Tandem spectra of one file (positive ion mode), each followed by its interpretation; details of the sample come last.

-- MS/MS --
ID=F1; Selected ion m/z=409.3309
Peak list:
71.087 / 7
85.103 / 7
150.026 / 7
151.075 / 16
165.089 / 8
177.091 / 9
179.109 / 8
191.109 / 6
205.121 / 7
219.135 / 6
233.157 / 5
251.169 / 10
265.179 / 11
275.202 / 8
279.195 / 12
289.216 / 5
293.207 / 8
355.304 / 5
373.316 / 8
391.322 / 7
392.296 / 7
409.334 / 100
Ion formula probably C25H45O4+. Observed at 2.0 min.

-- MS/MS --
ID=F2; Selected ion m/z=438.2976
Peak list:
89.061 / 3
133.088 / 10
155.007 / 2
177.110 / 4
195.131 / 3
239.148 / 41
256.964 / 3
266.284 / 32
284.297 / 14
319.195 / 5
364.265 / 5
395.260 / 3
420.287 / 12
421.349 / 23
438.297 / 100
Composition C21H45NO6P+; not identified further. This scan alone may not settle the call. Observed at 2.0 min.

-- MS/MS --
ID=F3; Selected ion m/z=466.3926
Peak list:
177.159 / 5
233.224 / 4
279.234 / 20
332.150 / 4
403.357 / 100 <C27H47O2+ loss of CH5NO2>
413.340 / 37 <C28H45O2+ loss of 2 H2O + NH3>
431.353 / 61 <C28H47O3+ loss of H2O + NH3>
449.362 / 46 <C28H49O4+ loss of NH3>
466.390 / 20 <C28H52NO4+ (precursor)>
Ion formula probably C28H52NO4+. (p = 0.75). Observed at 2.0 min.
Ranked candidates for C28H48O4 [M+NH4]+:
CC(C)CCCC(C)C1CCC2C(CC(=O)O)C(C3(C)CCC(O)CC3=O)CCC2(C)C1, p=11%
octacos-18-ene-2,3,10,16-tetrone, CCCCCCCCCC=CCC(=O)CCCCCC(=O)CCCCCCC(=O)C(C)=O, p=7%
other, p=82%

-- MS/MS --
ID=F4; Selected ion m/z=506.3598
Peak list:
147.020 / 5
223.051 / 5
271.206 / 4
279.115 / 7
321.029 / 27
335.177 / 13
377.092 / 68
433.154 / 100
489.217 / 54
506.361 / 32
Ion formula probably C26H53NO6P+. Some main peaks are unassigned, so the spectrum may be mixed. Observed at 2.1 min.

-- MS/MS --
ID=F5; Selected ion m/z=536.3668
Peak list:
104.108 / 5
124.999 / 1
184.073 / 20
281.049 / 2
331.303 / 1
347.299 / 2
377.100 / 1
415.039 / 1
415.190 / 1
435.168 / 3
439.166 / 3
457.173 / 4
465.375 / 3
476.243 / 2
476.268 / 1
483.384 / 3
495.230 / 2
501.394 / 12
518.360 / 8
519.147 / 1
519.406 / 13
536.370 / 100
C27H55NO7P+; most likely C27H54NO7P as [M+H]+. No structure assigned. Observed at 2.1 min.

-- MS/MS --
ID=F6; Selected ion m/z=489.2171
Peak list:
147.021 / 13 <C5H8O3P+>
321.028 / 41 <C11H15O7P2+>
377.091 / 100 <C15H23O7P2+>
433.154 / 84 <C19H31O7P2+ loss of C4H8>
489.216 / 65 <C23H39O7P2+ (precursor)>
Ion formula probably C23H39O7P2+. Another ion of the same compound would help confirm this. (p = 0.71). Observed at 2.1 min.

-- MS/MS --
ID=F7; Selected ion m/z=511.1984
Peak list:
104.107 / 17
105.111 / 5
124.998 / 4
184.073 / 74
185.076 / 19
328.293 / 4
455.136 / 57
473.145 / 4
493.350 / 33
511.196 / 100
Losses from the precursor: C4H8 to 455.136. Small ions: 104.107 C5H14NO+. Often a marker: 104.107 (choline); isomers are possible. No confident formula. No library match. Observed at 2.1 min.

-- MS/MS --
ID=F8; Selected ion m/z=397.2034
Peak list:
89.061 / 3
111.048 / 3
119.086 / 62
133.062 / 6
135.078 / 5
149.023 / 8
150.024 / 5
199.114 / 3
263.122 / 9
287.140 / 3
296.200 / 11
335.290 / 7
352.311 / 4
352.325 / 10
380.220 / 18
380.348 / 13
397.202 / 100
Ion formula probably C24H29O5+. This scan alone may not settle the call. Observed at 2.1 min.

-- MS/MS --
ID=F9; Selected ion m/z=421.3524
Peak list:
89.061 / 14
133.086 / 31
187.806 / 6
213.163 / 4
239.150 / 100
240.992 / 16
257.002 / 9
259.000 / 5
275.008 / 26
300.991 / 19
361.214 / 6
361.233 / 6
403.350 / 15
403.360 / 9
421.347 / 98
Tentative formulas, best first: C23H49O6+ (score 0.17, explains 30%). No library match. Observed at 2.2 min.

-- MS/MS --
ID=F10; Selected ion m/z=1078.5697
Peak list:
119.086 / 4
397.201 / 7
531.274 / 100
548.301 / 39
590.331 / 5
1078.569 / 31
Ion formula probably C66H80NO12+. Another ion of the same compound would help confirm this. Some main peaks are unassigned, so the spectrum may be mixed. Observed at 2.2 min.

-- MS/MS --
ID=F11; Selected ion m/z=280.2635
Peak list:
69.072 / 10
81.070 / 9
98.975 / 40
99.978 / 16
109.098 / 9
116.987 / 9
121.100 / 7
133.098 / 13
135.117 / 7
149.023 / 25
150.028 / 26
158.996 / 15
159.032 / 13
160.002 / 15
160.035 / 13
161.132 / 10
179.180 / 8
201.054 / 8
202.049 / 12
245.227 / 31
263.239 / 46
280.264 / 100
Ion formula probably C18H34NO+. Observed at 2.2 min.

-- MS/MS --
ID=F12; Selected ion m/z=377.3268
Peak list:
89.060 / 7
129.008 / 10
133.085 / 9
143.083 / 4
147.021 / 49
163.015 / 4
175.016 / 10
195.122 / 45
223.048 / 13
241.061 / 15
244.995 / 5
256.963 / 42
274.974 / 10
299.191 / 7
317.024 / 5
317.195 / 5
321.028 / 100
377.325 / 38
Ion formula probably C21H45O5+. Observed at 2.2 min.

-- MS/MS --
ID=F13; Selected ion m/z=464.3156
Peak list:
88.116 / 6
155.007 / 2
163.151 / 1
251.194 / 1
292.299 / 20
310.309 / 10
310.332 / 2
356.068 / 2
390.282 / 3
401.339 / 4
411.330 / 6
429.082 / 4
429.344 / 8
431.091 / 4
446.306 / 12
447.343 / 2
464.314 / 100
Ion formula probably C23H47NO6P+. This scan alone may not settle the call. Observed at 2.2 min.

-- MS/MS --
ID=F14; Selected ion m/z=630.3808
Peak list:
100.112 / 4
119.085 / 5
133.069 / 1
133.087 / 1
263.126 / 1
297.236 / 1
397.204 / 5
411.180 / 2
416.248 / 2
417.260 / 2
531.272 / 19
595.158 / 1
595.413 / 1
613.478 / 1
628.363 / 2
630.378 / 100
Small ions: 119.085 C9H11+, 100.112 C6H14N+. No confident formula. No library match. Observed at 2.2 min.

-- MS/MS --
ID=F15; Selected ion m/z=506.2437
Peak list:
147.020 / 10 <C5H8O3P+>
321.029 / 37 <C11H15O7P2+>
377.091 / 100 <C15H23O7P2+>
433.153 / 58 <C19H31O7P2+ loss of C4H11N>
489.216 / 92 <C23H39O7P2+ loss of NH3>
506.242 / 21 <C23H42NO7P2+ (precursor)>
C23H42NO7P2+; most likely C23H38O7P2 as [M+NH4]+. No structure assigned. (p = 0.81). Observed at 2.2 min.
Ranked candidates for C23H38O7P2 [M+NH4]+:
CC(C)(C)c1cc(C(C)(C)C)c(OP2OCC3(CO2)COP(=O)(O)OC3)c(C(C)(C)C)c1 (in silico), p=18%
other, p=82%

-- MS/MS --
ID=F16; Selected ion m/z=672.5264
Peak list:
89.060 / 3 <C4H9O2+>
133.086 / 6 <C6H13O3+>
177.112 / 4 <C8H17O4+>
221.139 / 1 <C10H21O5+>
295.195 / 4 <C20H25NO+•>
296.198 / 3 <C17H28O4+•>
313.204 / 2
314.209 / 1
415.257 / 1
459.279 / 25 <C20H43O11+>
489.356 / 3
551.437 / 1
552.437 / 9 <C33H60O6+•>
612.459 / 3
613.348 / 5
655.503 / 3 <C34H71O11+ loss of NH3>
672.525 / 100 <C34H74NO11+ (precursor)>
C34H74NO11+; most likely C34H70O11 as [M+NH4]+. No structure assigned. Class: Organooxygen compounds. (p = 0.86). Observed at 2.3 min.
Ranked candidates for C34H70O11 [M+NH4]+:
CCCCCCCCCCCCCCOCCOCCOCCOCCOCCOCCOCCOCCOCCOCCO, p=35%
CCCCCCCCCCCCC(C)OCCOCCOCCOCCOCCOCCOCCOCCOCCOCCO (in silico), p=5%
other, p=60%

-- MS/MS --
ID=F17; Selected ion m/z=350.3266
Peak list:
89.060 / 27
133.085 / 8
151.096 / 100 <C6H15O4+>
333.300 / 33 <C19H41O4+ loss of NH3>
350.326 / 25 <C19H44NO4+ (precursor)>
Tentatively 2-[2-(2-tridecoxyethoxy)ethoxy]ethanol, CCCCCCCCCCCCCOCCOCCOCCO or a related isomer (C19H40O4, [M+NH4]+). Class: Organooxygen compounds. (p = 0.51). Observed at 2.3 min.
Ranked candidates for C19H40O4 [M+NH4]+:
2-[2-(2-tridecoxyethoxy)ethoxy]ethanol, CCCCCCCCCCCCCOCCOCCOCCO, p=51%
other, p=49%

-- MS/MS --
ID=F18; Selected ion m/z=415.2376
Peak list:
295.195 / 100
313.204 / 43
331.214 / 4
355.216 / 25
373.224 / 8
Losses from the precursor: C2H4O2 to 355.216. Tentative formulas, best first: C19H35N4O4S+ (score 0.11, explains 82%). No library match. Observed at 2.3 min.

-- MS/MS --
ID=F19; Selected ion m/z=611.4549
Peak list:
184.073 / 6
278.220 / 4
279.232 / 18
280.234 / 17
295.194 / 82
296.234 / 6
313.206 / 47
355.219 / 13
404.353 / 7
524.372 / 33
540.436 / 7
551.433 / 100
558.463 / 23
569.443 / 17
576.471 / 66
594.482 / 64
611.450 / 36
Losses from the precursor: C2H2O to 569.443, C2H4O2 to 551.433. No confident formula. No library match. Observed at 2.3 min.

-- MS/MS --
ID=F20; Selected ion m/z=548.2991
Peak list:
119.086 / 32 <C9H11+>
133.064 / 8 <C9H9O+>
263.127 / 9 <C15H19O4+>
307.119 / 5 <C16H19O6+>
397.201 / 10 <C24H29O5+>
411.179 / 6 <C24H27O6+>
489.287 / 14 <C31H39NO4+•>
531.274 / 100 <C33H39O6+ loss of NH3>
548.302 / 11 <C33H42NO6+ (precursor)>
C33H42NO6+; most likely C33H38O6 as [M+NH4]+. No structure assigned. (p = 0.90). Observed at 2.3 min.

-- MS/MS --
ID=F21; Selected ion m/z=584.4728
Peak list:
89.061 / 5 <C4H9O2+>
133.086 / 10 <C6H13O3+>
177.112 / 7 <C8H17O4+>
221.139 / 2 <C10H21O5+>
327.203 / 2 <C14H31O8+>
371.228 / 41 <C16H35O9+>
526.377 / 3
567.449 / 6 <C30H63O9+ loss of NH3>
584.473 / 100 <C30H66NO9+ (precursor)>
Tentatively CCCCCCCCCCCCCCOCCOCCOCCOCCOCCOCCOCCOCCO or a related isomer (C30H62O9, [M+NH4]+). Class: Organooxygen compounds. (p = 0.51). Observed at 2.3 min.
Ranked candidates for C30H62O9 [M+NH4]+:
CCCCCCCCCCCCCCOCCOCCOCCOCCOCCOCCOCCOCCO, p=39%
CCCCCCCCCCCCC(C)OCCOCCOCCOCCOCCOCCOCCOCCO (in silico), p=5%
other, p=56%

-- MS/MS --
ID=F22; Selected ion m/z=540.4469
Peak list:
89.061 / 8
133.086 / 17
177.112 / 8
283.175 / 3 <C12H27O7+>
327.202 / 67 <C14H31O8+>
523.422 / 14 <C28H59O8+ loss of NH3>
540.447 / 100 <C28H62NO8+ (precursor)>
C28H62NO8+; most likely C28H58O8 as [M+NH4]+. No structure assigned. (p = 0.87). Observed at 2.5 min.
Ranked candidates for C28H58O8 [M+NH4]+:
CCCCCCCCCCCCCCOCCOCCOCCOCCOCCOCCOCCO, p=26%
CCCCCCCCCCCCC(C)OCCOCCOCCOCCOCCOCCOCCO (in silico), p=6%
other, p=68%

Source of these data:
Method: reversed phase LC-QTOF
Run type: pooled QC
Data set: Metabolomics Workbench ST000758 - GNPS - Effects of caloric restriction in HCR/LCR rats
